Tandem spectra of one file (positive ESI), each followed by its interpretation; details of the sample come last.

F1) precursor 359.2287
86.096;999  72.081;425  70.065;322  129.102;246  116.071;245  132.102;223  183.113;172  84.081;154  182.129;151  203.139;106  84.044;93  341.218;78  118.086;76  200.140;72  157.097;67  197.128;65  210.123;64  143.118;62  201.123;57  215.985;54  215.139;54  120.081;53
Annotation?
[M+H]+ of C16H30N4O5; a weak lead is Gln-Val-Leu, CC(C)CC(NC(=O)C(NC(=O)C(N)CCC(N)=O)C(C)C)C(=O)O or something close to it. Estimated probability 0.51. Eluted at 1.5 min.
Fragment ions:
- 70.065: C4H8N+
- 72.081: C4H10N+
- 84.044: C4H6NO+
- 84.081: C5H10N+
- 86.096: C5H12N+
- 116.071: C5H10NO2+
- 118.086: C5H12NO2+
- 120.081: C8H10N+
- 129.102: C6H13N2O+
- 132.102: C6H14NO2+
- 143.118: C7H15N2O+
- 157.097: C7H13N2O2+
- 182.129: C9H16N3O+ (C7H15NO4 lost)
- 183.113: C9H15N2O2+ (C7H16N2O3 lost)
- 197.128: C10H17N2O2+ (C6H14N2O3 lost)
- 200.140: C9H18N3O2+ (C7H13NO3 lost)
- 201.123: C9H17N2O3+ (C7H14N2O2 lost)
- 203.139: C9H19N2O3+ (C7H12N2O2 lost)
- 210.123: C10H16N3O2+ (C6H15NO3 lost)
- 215.139: C10H19N2O3+ (C6H12N2O2 lost)
- 341.218: C16H29N4O4+ (H2O lost)
Chance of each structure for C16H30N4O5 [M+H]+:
- Gln-Val-Leu, CC(C)CC(NC(=O)C(NC(=O)C(N)CCC(N)=O)C(C)C)C(=O)O 0.17
- Gln-Val-Ile, CCC(C)C(NC(=O)C(NC(=O)C(N)CCC(N)=O)C(C)C)C(=O)O 0.10
- Gln-Leu-Val, CC(C)CC(NC(=O)C(N)CCC(N)=O)C(=O)NC(C(=O)O)C(C)C 0.05
- something else 0.68

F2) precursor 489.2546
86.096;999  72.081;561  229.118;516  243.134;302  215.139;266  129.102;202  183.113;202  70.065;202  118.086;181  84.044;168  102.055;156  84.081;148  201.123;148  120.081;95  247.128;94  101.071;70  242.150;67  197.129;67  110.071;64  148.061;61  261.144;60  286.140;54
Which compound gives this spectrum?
Likely formula C21H36N4O9 ([M+H]+, ion C21H37N4O9+). Likely class: Polypeptides. Estimated probability 0.89. Eluted at 1.6 min.
Fragment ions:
- 70.065: C4H8N+
- 72.081: C4H10N+
- 84.044: C4H6NO+
- 84.081: C5H10N+
- 86.096: C5H12N+
- 101.071: C4H9N2O+
- 102.055: C4H8NO2+
- 110.071: C5H8N3+
- 118.086: C5H12NO2+
- 120.081: C8H10N+
- 129.102: C6H13N2O+
- 148.061: C5H10NO4+
- 183.113: C9H15N2O2+
- 197.129: C10H17N2O2+
- 201.123: C9H17N2O3+
- 215.139: C10H19N2O3+
- 229.118: C10H17N2O4+
- 242.150: C11H20N3O3+
- 243.134: C11H19N2O4+
- 247.128: C10H19N2O5+
- 261.144: C11H21N2O5+
- 286.140: C12H20N3O5+

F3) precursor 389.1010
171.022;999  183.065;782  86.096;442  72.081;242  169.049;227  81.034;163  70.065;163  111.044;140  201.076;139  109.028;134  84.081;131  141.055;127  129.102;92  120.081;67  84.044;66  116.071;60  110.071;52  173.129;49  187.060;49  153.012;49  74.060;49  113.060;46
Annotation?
Tentative formulas, best first: C15H21N2O8S+, score 0.63. Top candidate: [M+H]+ of C15H20N2O8S. Under C15H21N2O8S+: main product ions: 201.076 C9H13O5+, 187.060 C8H11O5+, 183.065 C9H11O4+, 173.129 C8H17N2O2+, 169.049 C8H9O4+, 153.012 C6H5N2OS+, 141.055 C7H9O3+, 129.102 C6H13N2O+, 120.081 C8H10N+, 116.071 C5H10NO2+, 113.060 C6H9O2+, 111.044 C6H7O2+, 109.028 C6H5O2+, 86.096 C5H12N+, 84.081 C5H10N+, 84.044 C4H6NO+, 81.034 C5H5O+, 74.060 C3H8NO+, 72.081 C4H10N+, 70.065 C4H8N+. Eluted at 1.6 min.

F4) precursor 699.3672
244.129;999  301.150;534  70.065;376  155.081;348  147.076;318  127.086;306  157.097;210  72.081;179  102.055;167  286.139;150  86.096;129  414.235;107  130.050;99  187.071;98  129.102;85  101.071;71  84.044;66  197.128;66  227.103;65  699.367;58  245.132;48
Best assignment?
Fragments with one fitting formula: 157.097 C7H13N2O2+, 147.076 C5H11N2O3+, 130.050 C5H8NO3+, 129.102 C6H13N2O+, 102.055 C4H8NO2+, 101.071 C4H9N2O+, 86.096 C5H12N+, 84.044 C4H6NO+, 72.081 C4H10N+, 70.065 C4H8N+. Possible markers: 70.065 (proline immonium). Eluted at 1.6 min.

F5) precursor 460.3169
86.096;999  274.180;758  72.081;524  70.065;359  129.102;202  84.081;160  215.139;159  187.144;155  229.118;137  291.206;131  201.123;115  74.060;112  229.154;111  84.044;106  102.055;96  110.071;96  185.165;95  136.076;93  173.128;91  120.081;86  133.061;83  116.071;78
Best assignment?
Tentative formulas, best first: C26H42N3O4+, score 0.77. Top candidate: [M+H]+ of C26H41N3O4. Under C26H42N3O4+: fragment formulas: 291.206 C17H27N2O2+, 274.180 C17H24NO2+, 229.154 C11H21N2O3+, 229.118 C10H17N2O4+, 215.139 C10H19N2O3+, 201.123 C9H17N2O3+, 187.144 C9H19N2O2+, 185.165 C10H21N2O+, 173.128 C8H17N2O2+, 136.076 C8H10NO+, 133.061 C4H9N2O3+, 129.102 C6H13N2O+, 120.081 C8H10N+, 116.071 C5H10NO2+, 110.071 C5H8N3+, 102.055 C4H8NO2+, 86.096 C5H12N+, 84.081 C5H10N+, 84.044 C4H6NO+, 74.060 C3H8NO+, 72.081 C4H10N+, 70.065 C4H8N+. Eluted at 1.6 min.

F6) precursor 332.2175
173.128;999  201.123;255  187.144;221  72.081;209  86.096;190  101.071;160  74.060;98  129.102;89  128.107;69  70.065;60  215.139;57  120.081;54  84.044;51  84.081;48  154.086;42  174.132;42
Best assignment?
Likely formula C15H29N3O5 ([M+H]+, ion C15H30N3O5+). Likely class: Carboxylic acids and derivatives. Estimated probability 0.98. Eluted at 1.6 min.
Fragment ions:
- 70.065: C4H8N+
- 72.081: C4H10N+
- 74.060: C3H8NO+
- 84.044: C4H6NO+
- 84.081: C5H10N+
- 86.096: C5H12N+
- 101.071: C4H9N2O+
- 120.081: C8H10N+
- 128.107: C7H14NO+
- 129.102: C6H13N2O+
- 154.086: C8H12NO2+ (C7H18N2O3 lost)
- 173.128: C8H17N2O2+ (C7H13NO3 lost)
- 187.144: C9H19N2O2+ (C6H11NO3 lost)
- 201.123: C9H17N2O3+ (C6H13NO2 lost)
- 215.139: C10H19N2O3+ (C5H11NO2 lost)
Chance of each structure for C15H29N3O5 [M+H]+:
- Thr-Val-Ile, CCC(C)C(NC(=O)C(NC(=O)C(N)C(C)O)C(C)C)C(=O)O 0.19
- Thr-Val-Leu, CC(C)CC(NC(=O)C(NC(=O)C(N)C(C)O)C(C)C)C(=O)O 0.17
- something else 0.64

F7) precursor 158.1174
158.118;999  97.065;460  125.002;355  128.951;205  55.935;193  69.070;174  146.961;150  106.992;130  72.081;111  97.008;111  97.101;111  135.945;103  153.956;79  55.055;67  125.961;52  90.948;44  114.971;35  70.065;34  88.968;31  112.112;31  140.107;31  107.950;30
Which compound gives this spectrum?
Composition C8H16NO2+; not identified further. This scan alone may not settle the call. Eluted at 1.6 min.

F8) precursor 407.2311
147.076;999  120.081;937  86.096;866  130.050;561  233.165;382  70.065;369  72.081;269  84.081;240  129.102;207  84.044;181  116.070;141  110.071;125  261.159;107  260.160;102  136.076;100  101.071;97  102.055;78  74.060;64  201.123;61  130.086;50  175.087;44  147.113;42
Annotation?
[M+H]+ of C20H30N4O5; a weak lead is Leu-Phe-Gln, CC(C)CC(N)C(=O)NC(Cc1ccccc1)C(=O)NC(CCC(N)=O)C(=O)O or something close to it. Likely class: Polypeptides. Estimated probability 0.53. Eluted at 1.6 min.
Fragment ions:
- 70.065: C4H8N+
- 72.081: C4H10N+
- 74.060: C3H8NO+
- 84.044: C4H6NO+
- 84.081: C5H10N+
- 86.096: C5H12N+
- 101.071: C4H9N2O+
- 102.055: C4H8NO2+
- 110.071: C5H8N3+
- 116.070: C5H10NO2+
- 120.081: C8H10N+
- 129.102: C6H13N2O+
- 130.050: C5H8NO3+
- 130.086: C6H12NO2+
- 136.076: C8H10NO+
- 147.076: C5H11N2O3+
- 147.113: C6H15N2O2+
- 175.087: C10H11N2O+
- 201.123: C9H17N2O3+
- 233.165: C14H21N2O+ (C6H10N2O4 lost)
- 260.160: C11H22N3O4+ (C9H9NO lost)
- 261.159: C15H21N2O2+ (C5H10N2O3 lost)
Chance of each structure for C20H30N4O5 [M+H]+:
- Leu-Phe-Gln, CC(C)CC(N)C(=O)NC(Cc1ccccc1)C(=O)NC(CCC(N)=O)C(=O)O 0.21
- Ile-Phe-Gln, CCC(C)C(N)C(=O)NC(Cc1ccccc1)C(=O)NC(CCC(N)=O)C(=O)O 0.18
- something else 0.61

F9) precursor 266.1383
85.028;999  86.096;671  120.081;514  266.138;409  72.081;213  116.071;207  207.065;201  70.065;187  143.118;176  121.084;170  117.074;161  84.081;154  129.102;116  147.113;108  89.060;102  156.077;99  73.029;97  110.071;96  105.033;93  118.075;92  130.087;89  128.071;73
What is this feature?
Composition C14H20NO4+; not identified further. Likely class: Carboxylic acids and derivatives. This scan alone may not settle the call. Estimated probability 0.98. Eluted at 1.7 min.
Fragment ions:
- 70.065: C4H8N+ (C10H12O4 lost)
- 72.081: C4H10N+ (C10H10O4 lost)
- 73.029: C3H5O2+ (C11H15NO2 lost)
- 84.081: C5H10N+ (C9H10O4 lost)
- 85.028: C4H5O2+ (C10H15NO2 lost)
- 86.096: C5H12N+ (C9H8O4 lost)
- 105.033: C7H5O+ (C7H15NO3 lost)
- 116.071: C5H10NO2+ (C9H10O2 lost)
- 120.081: C8H10N+ (C6H10O4 lost)
- 128.071: C6H10NO2+ (C8H10O2 lost)
- 130.087: C6H12NO2+ (C8H8O2 lost)
- 207.065: C11H11O4+ (C3H9N lost)
- 266.138: precursor

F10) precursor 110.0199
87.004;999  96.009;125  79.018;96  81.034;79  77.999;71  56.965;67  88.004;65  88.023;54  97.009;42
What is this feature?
Reads as magnesium adduct ion (MgC2H4N3O+). This scan alone may not settle the call. Estimated probability 0.89. Eluted at 1.7 min.

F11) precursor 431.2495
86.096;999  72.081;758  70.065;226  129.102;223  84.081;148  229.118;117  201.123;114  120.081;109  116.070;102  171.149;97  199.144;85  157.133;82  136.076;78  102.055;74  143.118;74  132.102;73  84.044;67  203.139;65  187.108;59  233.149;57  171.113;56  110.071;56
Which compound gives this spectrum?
[M+H]+ of C19H34N4O7; a weak lead is CCC(C)C(N)C(=O)NC(C)C(=O)NC(C(=O)NC(CCC(=O)O)C(=O)O)C(C)C or something close to it. Estimated probability 0.51. Eluted at 1.7 min.
Fragment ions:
- 70.065: C4H8N+
- 72.081: C4H10N+
- 84.044: C4H6NO+
- 84.081: C5H10N+
- 86.096: C5H12N+
- 102.055: C4H8NO2+
- 110.071: C5H8N3+
- 116.070: C5H10NO2+
- 120.081: C8H10N+
- 129.102: C6H13N2O+
- 132.102: C6H14NO2+
- 136.076: C8H10NO+
- 143.118: C7H15N2O+
- 157.133: C8H17N2O+
- 171.113: C8H15N2O2+
- 171.149: C9H19N2O+
- 187.108: C8H15N2O3+
- 199.144: C10H19N2O2+
- 201.123: C9H17N2O3+
- 203.139: C9H19N2O3+
- 229.118: C10H17N2O4+
- 233.149: C10H21N2O4+ (C9H14N2O3 lost)

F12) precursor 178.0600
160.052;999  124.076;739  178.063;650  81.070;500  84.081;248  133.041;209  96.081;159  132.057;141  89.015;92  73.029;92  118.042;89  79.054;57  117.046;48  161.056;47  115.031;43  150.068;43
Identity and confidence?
Likely formula C7H12ClNO2 ([M+H]+, ion C7H13ClNO2+). Estimated probability 0.90. Eluted at 1.7 min.
Fragment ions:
- 73.029: C3H5O2+ (C4H8ClN lost)
- 79.054: C6H7+ (CH6ClNO2 lost)
- 81.070: C6H9+ (CH4ClNO2 lost)
- 84.081: C5H10N+ (C2H3ClO2 lost)
- 89.015: C4H6Cl+ (C3H7NO2 lost)
- 96.081: C6H10N+ (CH3ClO2 lost)
- 115.031: C6H8Cl+ (CH5NO2 lost)
- 117.046: C6H10Cl+ (CH3NO2 lost)
- 118.042: C5H9ClN+ (C2H4O2 lost)
- 124.076: C7H10NO+ (H3ClO lost)
- 132.057: C6H11ClN+ (CH2O2 lost)
- 133.041: C6H10ClO+ (CH3NO lost)
- 150.068: C6H13ClNO+ (CO lost)
- 160.052: C7H11ClNO+ (H2O lost)
- 178.063: precursor

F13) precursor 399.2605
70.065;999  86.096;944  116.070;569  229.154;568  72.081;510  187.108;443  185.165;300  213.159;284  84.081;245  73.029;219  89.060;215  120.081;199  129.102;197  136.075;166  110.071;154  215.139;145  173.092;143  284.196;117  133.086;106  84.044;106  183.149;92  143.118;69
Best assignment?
Likely formula C19H34N4O5 ([M+H]+, ion C19H35N4O5+). This scan alone may not settle the call. Estimated probability 0.79. Eluted at 1.7 min.
Fragment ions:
- 70.065: C4H8N+
- 72.081: C4H10N+
- 73.029: C3H5O2+
- 84.044: C4H6NO+
- 84.081: C5H10N+
- 86.096: C5H12N+
- 110.071: C5H8N3+
- 116.070: C5H10NO2+
- 120.081: C8H10N+
- 129.102: C6H13N2O+
- 136.075: C8H10NO+
- 143.118: C7H15N2O+
- 173.092: C7H13N2O3+
- 183.149: C10H19N2O+
- 185.165: C10H21N2O+
- 187.108: C8H15N2O3+
- 213.159: C11H21N2O2+ (C8H14N2O3 lost)
- 215.139: C10H19N2O3+ (C9H16N2O2 lost)
- 229.154: C11H21N2O3+ (C8H14N2O2 lost)
- 284.196: C14H26N3O3+ (C5H9NO2 lost)
Chance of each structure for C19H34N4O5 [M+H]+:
- CC(C)CC(N)C(=O)NC(C(=O)N1CCCC1C(=O)NC(C)C(=O)O)C(C)C (in silico) 0.04
- CCC(C)C(N)C(=O)NC(C(=O)N1CCCC1C(=O)NC(C)C(=O)O)C(C)C (in silico) 0.03
- CCC(C)C(NC(=O)C(N)C(C)C)C(=O)N1CCCC1C(=O)NC(C)C(=O)O (in silico) 0.03
- something else 0.90

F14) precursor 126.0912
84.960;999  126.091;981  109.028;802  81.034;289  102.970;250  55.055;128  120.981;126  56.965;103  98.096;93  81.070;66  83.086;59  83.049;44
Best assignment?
Composition C7H12NO+; not identified further. This scan alone may not settle the call. Much of the strong signal is not assigned to this ion. Eluted at 1.7 min.

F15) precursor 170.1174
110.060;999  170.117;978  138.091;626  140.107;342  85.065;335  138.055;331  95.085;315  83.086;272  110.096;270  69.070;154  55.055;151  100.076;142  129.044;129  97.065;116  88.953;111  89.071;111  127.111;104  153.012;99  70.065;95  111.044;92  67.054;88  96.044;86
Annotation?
Likely formula C9H15NO2 ([M+H]+, ion C9H16NO2+). Estimated probability 0.80. Eluted at 1.7 min.
Fragment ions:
- 55.055: C4H7+ (C5H9NO2 lost)
- 67.054: C5H7+ (C4H9NO2 lost)
- 69.070: C5H9+ (C4H7NO2 lost)
- 70.065: C4H8N+ (C5H8O2 lost)
- 83.086: C6H11+ (C3H5NO2 lost)
- 85.065: C5H9O+ (C4H7NO lost)
- 95.085: C7H11+ (C2H5NO2 lost)
- 96.044: C5H6NO+ (C4H10O lost)
- 97.065: C6H9O+ (C3H7NO lost)
- 100.076: C5H10NO+ (C4H6O lost)
- 110.060: C6H8NO+ (C3H8O lost)
- 110.096: C7H12N+ (C2H4O2 lost)
- 111.044: C6H7O2+ (C3H9N lost)
- 127.111: C8H15O+ (HNCO lost)
- 138.091: C8H12NO+ (CH4O lost)
- 140.107: C8H14NO+ (CH2O lost)
- 170.117: precursor

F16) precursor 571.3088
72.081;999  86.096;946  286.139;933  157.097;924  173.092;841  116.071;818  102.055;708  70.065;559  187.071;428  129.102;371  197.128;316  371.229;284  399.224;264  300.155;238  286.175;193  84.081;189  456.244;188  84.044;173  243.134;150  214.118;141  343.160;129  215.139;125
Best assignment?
Fragments with one fitting formula: 173.092 C7H13N2O3+, 157.097 C7H13N2O2+, 116.071 C5H10NO2+, 102.055 C4H8NO2+, 86.096 C5H12N+, 84.081 C5H10N+, 84.044 C4H6NO+, 72.081 C4H10N+, 70.065 C4H8N+. Possible markers: 86.096 (leucine or isoleucine immonium), 84.081 (lysine or pipecolate immonium), 84.044 (glutamate or glutamine fragment). Eluted at 1.7 min.

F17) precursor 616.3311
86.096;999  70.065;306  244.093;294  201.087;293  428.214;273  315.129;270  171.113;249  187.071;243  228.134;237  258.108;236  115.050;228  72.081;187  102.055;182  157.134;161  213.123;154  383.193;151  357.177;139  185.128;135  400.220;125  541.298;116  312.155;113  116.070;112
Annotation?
Mass differences fit C2H5NO2 to 541.298. Fragments with one fitting formula: 157.134 C8H17N2O+, 116.070 C5H10NO2+, 115.050 C4H7N2O2+, 102.055 C4H8NO2+, 86.096 C5H12N+, 72.081 C4H10N+, 70.065 C4H8N+. Possible markers: 86.096 (leucine or isoleucine immonium), 70.065 (proline immonium). Eluted at 1.8 min.

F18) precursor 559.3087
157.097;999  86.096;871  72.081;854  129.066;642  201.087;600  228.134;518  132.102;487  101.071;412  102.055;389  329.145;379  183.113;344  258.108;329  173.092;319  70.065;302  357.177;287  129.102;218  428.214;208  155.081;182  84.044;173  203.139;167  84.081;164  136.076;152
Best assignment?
Likely formula C24H42N6O9 ([M+H]+, ion C24H43N6O9+). Estimated probability 0.74. Eluted at 1.8 min.
Fragment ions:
- 70.065: C4H8N+
- 72.081: C4H10N+
- 84.044: C4H6NO+
- 84.081: C5H10N+
- 86.096: C5H12N+
- 101.071: C4H9N2O+
- 102.055: C4H8NO2+
- 129.066: C5H9N2O2+
- 129.102: C6H13N2O+
- 132.102: C6H14NO2+
- 136.076: C8H10NO+
- 155.081: C7H11N2O2+
- 157.097: C7H13N2O2+
- 173.092: C7H13N2O3+
- 183.113: C9H15N2O2+
- 201.087: C8H13N2O4+
- 203.139: C9H19N2O3+
- 228.134: C10H18N3O3+
- 258.108: C10H16N3O5+
- 329.145: C13H21N4O6+
- 357.177: C15H25N4O6+
- 428.214: C18H30N5O7+ (C6H13NO2 lost)

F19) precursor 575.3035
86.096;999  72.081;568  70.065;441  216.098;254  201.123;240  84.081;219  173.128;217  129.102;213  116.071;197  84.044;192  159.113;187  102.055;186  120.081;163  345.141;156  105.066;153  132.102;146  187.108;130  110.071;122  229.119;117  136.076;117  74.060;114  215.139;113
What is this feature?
Fragments with one fitting formula: 173.128 C8H17N2O2+, 136.076 C8H10NO+, 132.102 C6H14NO2+, 129.102 C6H13N2O+, 120.081 C8H10N+, 116.071 C5H10NO2+, 110.071 C5H8N3+, 105.066 C3H9N2O2+, 102.055 C4H8NO2+, 86.096 C5H12N+, 84.081 C5H10N+, 84.044 C4H6NO+, 74.060 C3H8NO+, 72.081 C4H10N+, 70.065 C4H8N+. Possible markers: 120.081 (phenylalanine immonium), 86.096 (leucine or isoleucine immonium), 84.081 (lysine or pipecolate immonium). Eluted at 1.8 min.

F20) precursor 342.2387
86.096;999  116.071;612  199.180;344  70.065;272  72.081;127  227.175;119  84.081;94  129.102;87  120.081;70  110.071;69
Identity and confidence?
[M+H]+ of C17H31N3O4; a weak lead is Ile-Ile-Pro, CCC(C)C(N)C(=O)NC(C(=O)N1CCCC1C(=O)O)C(C)CC or something close to it. Likely class: Carboxylic acids and derivatives. Estimated probability 0.52. Eluted at 1.8 min.
Fragment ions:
- 70.065: C4H8N+
- 72.081: C4H10N+
- 84.081: C5H10N+
- 86.096: C5H12N+
- 110.071: C5H8N3+
- 116.071: C5H10NO2+
- 120.081: C8H10N+
- 129.102: C6H13N2O+
- 199.180: C11H23N2O+ (C6H9NO3 lost)
- 227.175: C12H23N2O2+ (C5H9NO2 lost)
Chance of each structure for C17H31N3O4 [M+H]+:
- Ile-Ile-Pro, CCC(C)C(N)C(=O)NC(C(=O)N1CCCC1C(=O)O)C(C)CC 0.25
- Ile-Leu-Pro, CCC(C)C(N)C(=O)NC(CC(C)C)C(=O)N1CCCC1C(=O)O 0.08
- Leu-Ile-Pro, CCC(C)C(NC(=O)C(N)CC(C)C)C(=O)N1CCCC1C(=O)O 0.05
- Leu-Leu-Pro, CC(C)CC(N)C(=O)NC(CC(C)C)C(=O)N1CCCC1C(=O)O 0.05
- something else 0.57

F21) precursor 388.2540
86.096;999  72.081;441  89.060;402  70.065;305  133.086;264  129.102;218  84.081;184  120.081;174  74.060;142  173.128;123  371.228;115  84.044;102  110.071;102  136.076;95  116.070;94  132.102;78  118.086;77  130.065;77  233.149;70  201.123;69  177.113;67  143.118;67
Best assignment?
Best ion formula, uncertain: C16H38NO9+. This scan alone may not settle the call. Estimated probability 0.72. Eluted at 1.8 min.
Fragment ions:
- 89.060: C4H9O2+
- 133.086: C6H13O3+
- 371.228: C16H35O9+ (NH3 lost)

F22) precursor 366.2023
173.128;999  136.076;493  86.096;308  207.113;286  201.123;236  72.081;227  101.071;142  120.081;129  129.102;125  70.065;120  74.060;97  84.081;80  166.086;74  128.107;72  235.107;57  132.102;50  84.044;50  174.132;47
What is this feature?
[M+H]+ of C18H27N3O5; a weak lead is Thr-Val-Phe, CC(C)C(NC(=O)C(N)C(C)O)C(=O)NC(Cc1ccccc1)C(=O)O or something close to it. Likely class: Polypeptides. Estimated probability 0.59. Eluted at 1.8 min.
Fragment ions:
- 70.065: C4H8N+
- 72.081: C4H10N+
- 74.060: C3H8NO+
- 84.044: C4H6NO+
- 84.081: C5H10N+
- 86.096: C5H12N+
- 101.071: C4H9N2O+
- 120.081: C8H10N+
- 128.107: C7H14NO+
- 129.102: C6H13N2O+
- 132.102: C6H14NO2+
- 136.076: C8H10NO+
- 166.086: C9H12NO2+
- 173.128: C8H17N2O2+ (C10H11NO3 lost)
- 201.123: C9H17N2O3+ (C9H11NO2 lost)
- 207.113: C11H15N2O2+ (C7H13NO3 lost)
- 235.107: C12H15N2O3+ (C6H13NO2 lost)
Chance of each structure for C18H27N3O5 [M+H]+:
- Thr-Val-Phe, CC(C)C(NC(=O)C(N)C(C)O)C(=O)NC(Cc1ccccc1)C(=O)O 0.59
- Val-Thr-Phe, CC(C)C(N)C(=O)NC(C(=O)NC(Cc1ccccc1)C(=O)O)C(C)O 0.03
- something else 0.38

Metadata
Source given for the study: environmental samples
Mass spectrometer: Q Exactive
Preparation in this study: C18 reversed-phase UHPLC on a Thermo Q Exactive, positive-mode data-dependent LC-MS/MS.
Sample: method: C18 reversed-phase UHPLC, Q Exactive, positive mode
Project: EMP 500 Metabolomics
